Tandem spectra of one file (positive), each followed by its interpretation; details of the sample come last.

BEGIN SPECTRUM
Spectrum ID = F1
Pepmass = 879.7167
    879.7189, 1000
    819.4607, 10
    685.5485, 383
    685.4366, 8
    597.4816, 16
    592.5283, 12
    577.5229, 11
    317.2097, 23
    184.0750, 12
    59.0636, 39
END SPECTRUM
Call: Ion formula probably C55H95N2O6+. This ion alone may not settle the call. Estimated probability 0.50. Eluted at 9.5 min.
Annotated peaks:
  879.7189 C55H95N2O6+ precursor
  685.5485 C42H73N2O5+
  597.4816 C34H65N2O6+

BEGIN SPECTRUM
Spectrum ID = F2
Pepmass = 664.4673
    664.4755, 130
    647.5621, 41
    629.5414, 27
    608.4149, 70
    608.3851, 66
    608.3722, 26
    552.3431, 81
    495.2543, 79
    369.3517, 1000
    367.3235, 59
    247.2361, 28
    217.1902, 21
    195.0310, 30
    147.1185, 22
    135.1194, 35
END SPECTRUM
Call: [M+NH4]+ of C39H67BrO2; a weak lead is CC(C)CCCC(C)C1CCC2C3CC=C4CC(OC(=O)CCCCCCCCCCCBr)CCC4(C)C3CCC12C or something close to it. Estimated probability 0.57. Eluted at 10.8 min.
Chance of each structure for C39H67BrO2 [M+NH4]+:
  CC(C)CCCC(C)C1CCC2C3CC=C4CC(OC(=O)CCCCCCCCCCCBr)CCC4(C)C3CCC12C 0.57
  not listed 0.43
Annotated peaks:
  664.4755 C39H71BrNO2+ precursor
  552.3431 C31H55BrNO2+
  369.3517 C27H45+

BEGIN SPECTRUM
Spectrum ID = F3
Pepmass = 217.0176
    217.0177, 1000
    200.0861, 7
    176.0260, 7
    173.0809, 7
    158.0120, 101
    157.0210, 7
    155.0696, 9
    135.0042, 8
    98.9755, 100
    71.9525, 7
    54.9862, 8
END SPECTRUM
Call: Reads as iron adduct ion (FeC10H11NO+). Estimated probability 0.55. Eluted at 11.3 min.

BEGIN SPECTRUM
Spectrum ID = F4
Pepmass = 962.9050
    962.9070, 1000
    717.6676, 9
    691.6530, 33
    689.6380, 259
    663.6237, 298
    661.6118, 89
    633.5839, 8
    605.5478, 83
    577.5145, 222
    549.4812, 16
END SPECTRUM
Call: The ion is C61H120NO6+. Eluted at 11.7 min.

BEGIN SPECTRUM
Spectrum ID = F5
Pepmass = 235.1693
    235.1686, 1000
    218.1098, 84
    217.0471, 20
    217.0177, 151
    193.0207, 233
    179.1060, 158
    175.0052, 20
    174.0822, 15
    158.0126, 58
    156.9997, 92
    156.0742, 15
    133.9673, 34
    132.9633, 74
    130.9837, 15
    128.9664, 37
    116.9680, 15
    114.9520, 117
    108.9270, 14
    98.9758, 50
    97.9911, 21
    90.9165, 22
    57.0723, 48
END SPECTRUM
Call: Likely formula C15H22O2 ([M+H]+, ion C15H23O2+). Eluted at 12.5 min.

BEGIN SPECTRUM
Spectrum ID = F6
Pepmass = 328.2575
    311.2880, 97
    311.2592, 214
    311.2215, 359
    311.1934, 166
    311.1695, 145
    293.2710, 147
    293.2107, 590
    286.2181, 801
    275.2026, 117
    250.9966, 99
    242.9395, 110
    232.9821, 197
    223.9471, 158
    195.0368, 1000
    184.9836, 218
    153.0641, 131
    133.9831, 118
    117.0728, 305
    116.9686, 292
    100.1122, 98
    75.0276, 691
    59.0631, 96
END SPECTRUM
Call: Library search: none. Formula: undetermined. Fragments with one fitting formula: 100.1122 C6H14N+. Eluted at 13.4 min.

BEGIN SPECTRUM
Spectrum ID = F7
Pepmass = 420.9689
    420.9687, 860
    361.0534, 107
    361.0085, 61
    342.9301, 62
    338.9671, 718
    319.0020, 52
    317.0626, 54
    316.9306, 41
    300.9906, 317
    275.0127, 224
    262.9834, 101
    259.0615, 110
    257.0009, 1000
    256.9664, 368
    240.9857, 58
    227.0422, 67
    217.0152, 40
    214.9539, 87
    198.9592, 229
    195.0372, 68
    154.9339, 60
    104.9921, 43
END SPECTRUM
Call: Reads as inorganic or metal-containing ion. Estimated probability 0.80. Eluted at 16.4 min.

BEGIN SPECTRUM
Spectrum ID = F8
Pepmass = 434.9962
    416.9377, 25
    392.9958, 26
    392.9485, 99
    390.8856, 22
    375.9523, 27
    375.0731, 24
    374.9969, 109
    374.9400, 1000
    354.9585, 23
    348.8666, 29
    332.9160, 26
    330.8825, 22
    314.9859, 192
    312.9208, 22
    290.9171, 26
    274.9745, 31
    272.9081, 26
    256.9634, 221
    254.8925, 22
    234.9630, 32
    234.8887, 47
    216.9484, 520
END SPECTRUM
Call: Reads as inorganic or metal-containing ion. Estimated probability 0.80. Eluted at 18.2 min.

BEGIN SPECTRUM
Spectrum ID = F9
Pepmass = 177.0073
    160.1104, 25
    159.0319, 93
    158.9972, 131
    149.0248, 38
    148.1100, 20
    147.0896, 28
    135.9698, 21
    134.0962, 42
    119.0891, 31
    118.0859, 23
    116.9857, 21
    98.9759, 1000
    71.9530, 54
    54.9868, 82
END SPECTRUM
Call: Reads as metal adduct ion. Estimated probability 0.59. Eluted at 18.4 min.

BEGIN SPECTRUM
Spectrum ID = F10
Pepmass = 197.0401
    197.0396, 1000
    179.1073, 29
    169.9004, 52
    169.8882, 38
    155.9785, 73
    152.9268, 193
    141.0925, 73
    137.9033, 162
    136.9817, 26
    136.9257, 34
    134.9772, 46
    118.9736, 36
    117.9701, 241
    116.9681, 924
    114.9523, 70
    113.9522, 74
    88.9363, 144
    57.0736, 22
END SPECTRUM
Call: Reads as inorganic or metal-containing ion. Estimated probability 0.80. Eluted at 18.8 min.

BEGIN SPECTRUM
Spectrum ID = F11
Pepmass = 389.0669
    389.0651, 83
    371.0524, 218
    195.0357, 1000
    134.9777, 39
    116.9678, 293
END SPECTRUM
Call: Possibly a dimer of the ion at 195.0357. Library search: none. Ranked ion formulas (unconfirmed): C13H18N4O6PS+ 0.33. Eluted at 19.2 min.

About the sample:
Organism: Homo sapiens
Study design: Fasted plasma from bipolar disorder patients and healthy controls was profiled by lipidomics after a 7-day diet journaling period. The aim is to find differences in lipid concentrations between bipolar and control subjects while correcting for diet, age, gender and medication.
Clinical group: bipolar disorder (type I)
Method: positive mode QTOF
Material: fasted plasma
Data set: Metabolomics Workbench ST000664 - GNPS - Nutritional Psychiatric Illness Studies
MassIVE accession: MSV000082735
